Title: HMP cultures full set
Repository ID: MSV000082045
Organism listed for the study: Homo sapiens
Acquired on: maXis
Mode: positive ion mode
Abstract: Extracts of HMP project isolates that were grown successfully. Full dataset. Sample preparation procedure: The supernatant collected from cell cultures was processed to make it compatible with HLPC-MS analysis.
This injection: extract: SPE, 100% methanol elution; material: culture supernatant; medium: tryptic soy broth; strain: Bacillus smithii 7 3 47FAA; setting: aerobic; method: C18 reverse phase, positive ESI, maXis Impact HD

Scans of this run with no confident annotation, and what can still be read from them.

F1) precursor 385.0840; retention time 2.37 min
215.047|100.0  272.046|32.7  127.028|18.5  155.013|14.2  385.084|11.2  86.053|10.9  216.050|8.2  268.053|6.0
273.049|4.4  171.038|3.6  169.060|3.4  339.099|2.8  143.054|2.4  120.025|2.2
Formula candidates: C17H16F3N2O3S+, score 0.22. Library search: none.

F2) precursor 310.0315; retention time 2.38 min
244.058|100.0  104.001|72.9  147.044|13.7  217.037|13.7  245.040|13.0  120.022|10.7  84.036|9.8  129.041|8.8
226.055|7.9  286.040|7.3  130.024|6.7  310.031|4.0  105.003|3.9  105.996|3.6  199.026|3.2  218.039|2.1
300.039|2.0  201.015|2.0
Probably not a sample metabolite as such: calcium adduct ion, CaC8H13N3O6Na+.

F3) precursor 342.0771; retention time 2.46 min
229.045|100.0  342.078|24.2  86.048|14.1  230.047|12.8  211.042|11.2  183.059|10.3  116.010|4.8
Formula candidates: C13H16N3O6S+, score 0.09. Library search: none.

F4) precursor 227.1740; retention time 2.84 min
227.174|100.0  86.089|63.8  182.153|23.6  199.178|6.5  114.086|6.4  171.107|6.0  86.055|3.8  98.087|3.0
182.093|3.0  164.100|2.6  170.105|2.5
Ion formula C12H23N2O2+; adduct and structure open. This scan alone may not settle the call.

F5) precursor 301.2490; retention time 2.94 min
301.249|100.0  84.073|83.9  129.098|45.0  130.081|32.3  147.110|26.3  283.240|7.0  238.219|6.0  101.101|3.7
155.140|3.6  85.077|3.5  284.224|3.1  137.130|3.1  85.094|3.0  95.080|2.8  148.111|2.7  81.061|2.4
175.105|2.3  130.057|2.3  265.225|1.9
Ion C16H33N2O3+, likely [M+H]+ of C16H32N2O3; structure open. Some main peaks are unassigned, so the spectrum may be mixed.

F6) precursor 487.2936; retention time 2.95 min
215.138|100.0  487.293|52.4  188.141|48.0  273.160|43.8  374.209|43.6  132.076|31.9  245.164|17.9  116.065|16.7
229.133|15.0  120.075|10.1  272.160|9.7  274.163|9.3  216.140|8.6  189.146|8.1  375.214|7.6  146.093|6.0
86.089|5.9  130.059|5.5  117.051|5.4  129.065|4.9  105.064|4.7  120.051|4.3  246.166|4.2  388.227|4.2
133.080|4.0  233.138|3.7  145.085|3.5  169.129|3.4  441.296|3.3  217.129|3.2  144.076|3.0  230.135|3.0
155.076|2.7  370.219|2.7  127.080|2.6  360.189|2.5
Ion C26H39N4O5+, likely [M+H]+ of C26H38N4O5; structure open.
Annotated peaks: 129.065 C5H9N2O2+ | 132.076 C4H10N3O2+ | 215.138 C10H19N2O3+ | 229.133 C14H17N2O+ | 245.164 C15H21N2O+ | 272.160 C12H22N3O4+ | 273.160 C16H21N2O2+ | 487.293 C26H39N4O5+ (precursor)

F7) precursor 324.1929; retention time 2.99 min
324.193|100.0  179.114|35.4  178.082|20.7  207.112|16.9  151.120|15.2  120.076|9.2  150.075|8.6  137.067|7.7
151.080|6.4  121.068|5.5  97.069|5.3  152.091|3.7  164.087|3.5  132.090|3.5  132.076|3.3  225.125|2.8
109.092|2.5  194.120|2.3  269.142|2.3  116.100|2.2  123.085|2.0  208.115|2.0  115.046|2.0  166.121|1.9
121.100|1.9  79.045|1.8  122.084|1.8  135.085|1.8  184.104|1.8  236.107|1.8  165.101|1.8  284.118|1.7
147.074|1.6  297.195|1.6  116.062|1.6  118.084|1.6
Ion C16H26N3O4+, likely [M+H]+ of C16H25N3O4; structure open. Likely class: Carboxylic acids and derivatives. This scan alone may not settle the call.
Annotated peaks: 120.076 C3H10N3O2+ | 121.100 C9H13+ | 132.076 C4H10N3O2+ (loss of C12H16O2) | 150.075 C5H12NO4+ (loss of C11H14N2) | 152.091 C5H14NO4+ (loss of C11H12N2) | 165.101 C9H13N2O+ (loss of C7H13NO3) | 166.121 C10H16NO+ (loss of C6H10N2O3) | 178.082 C5H12N3O4+ (loss of C11H14) | 207.112 C11H15N2O2+ (loss of C5H11NO2) | 324.193 C16H26N3O4+ (precursor)

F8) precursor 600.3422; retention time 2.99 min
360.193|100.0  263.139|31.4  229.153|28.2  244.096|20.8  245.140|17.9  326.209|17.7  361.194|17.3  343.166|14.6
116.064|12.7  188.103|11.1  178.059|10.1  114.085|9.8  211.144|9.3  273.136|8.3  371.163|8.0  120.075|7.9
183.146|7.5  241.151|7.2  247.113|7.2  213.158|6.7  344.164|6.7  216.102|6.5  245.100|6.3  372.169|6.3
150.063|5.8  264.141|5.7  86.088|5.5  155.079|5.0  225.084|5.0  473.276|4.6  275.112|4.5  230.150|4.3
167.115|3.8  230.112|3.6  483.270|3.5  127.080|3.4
Best ion formula, uncertain: C28H50N5O7S+. This scan alone may not settle the call.
Annotated peaks: 120.075 C3H10N3O2+ | 188.103 C7H14N3O3+ | 211.144 C11H19N2O2+ | 216.102 C13H14NO2+ | 229.153 C11H21N2O3+ | 241.151 C7H21N4O5+ | 263.139 C14H19N2O3+ | 344.164 C15H26N3O4S+ | 371.163 C17H27N2O5S+ | 372.169 C15H26N5O4S+
